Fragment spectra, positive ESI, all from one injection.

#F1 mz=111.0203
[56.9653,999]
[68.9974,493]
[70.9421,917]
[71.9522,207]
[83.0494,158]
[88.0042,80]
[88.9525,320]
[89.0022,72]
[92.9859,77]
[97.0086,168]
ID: No formula scored well. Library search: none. Elutes at 18 s.

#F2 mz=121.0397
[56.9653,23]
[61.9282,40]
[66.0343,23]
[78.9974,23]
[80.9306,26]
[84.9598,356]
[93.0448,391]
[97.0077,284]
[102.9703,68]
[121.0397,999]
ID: The ion is C6H5N2O+. Elutes at 21 s.

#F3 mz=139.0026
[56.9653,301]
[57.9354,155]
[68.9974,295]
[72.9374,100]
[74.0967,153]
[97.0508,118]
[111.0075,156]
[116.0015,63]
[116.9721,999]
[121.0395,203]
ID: Best ion formula, uncertain: C6H3O4+. Some main peaks are unassigned, so the spectrum may be mixed. Elutes at 21 s.

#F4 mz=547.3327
[87.0442,112] = C4H7O2+
[89.0598,999] = C4H9O2+ (piece *CCOCCO)
[133.0861,472] = C6H13O3+ (piece *CCOCCOCCO)
[332.9971,69]
[512.9610,69]
ID: Likely dodecaethylene glycol, OCCOCCOCCOCCOCCOCCOCCOCCOCCOCCOCCOCCO (C24H50O13, [M+H]+). Class: Organooxygen compounds. Elutes at 177 s.
Possible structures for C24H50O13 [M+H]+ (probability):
- dodecaethylene glycol, OCCOCCOCCOCCOCCOCCOCCOCCOCCOCCOCCOCCO, p=83%
- other, p=17%

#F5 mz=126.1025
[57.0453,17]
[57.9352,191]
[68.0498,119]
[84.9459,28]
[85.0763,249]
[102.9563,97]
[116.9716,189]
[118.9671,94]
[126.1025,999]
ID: Best ion formula, uncertain: C6H12N3+. Possibly formed in the source. Elutes at 662 s.

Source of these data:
Sample origin: Mus musculus
Instrument: Q Exactive
Study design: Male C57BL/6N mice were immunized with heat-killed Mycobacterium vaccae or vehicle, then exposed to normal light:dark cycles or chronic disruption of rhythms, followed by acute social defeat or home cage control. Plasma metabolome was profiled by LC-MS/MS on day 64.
Preparation in this study: Plasma extracted with 80% methanol, lyophilized, resuspended in 50% methanol; 5 µL injected on C18 reverse-phase UHPLC, Q Exactive, positive mode, data-dependent MS/MS.
Method: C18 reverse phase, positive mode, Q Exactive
Strain: C57BL/6N
Social defeat: yes
Time: day 64
Treatment: vehicle (borate-buffered saline)
Setting: normal light:dark cycle
Latitude and longitude as deposited: 40.10 N, 107.25 W
Material: blood plasma
Data set: ONR Primary - plasma
Accession: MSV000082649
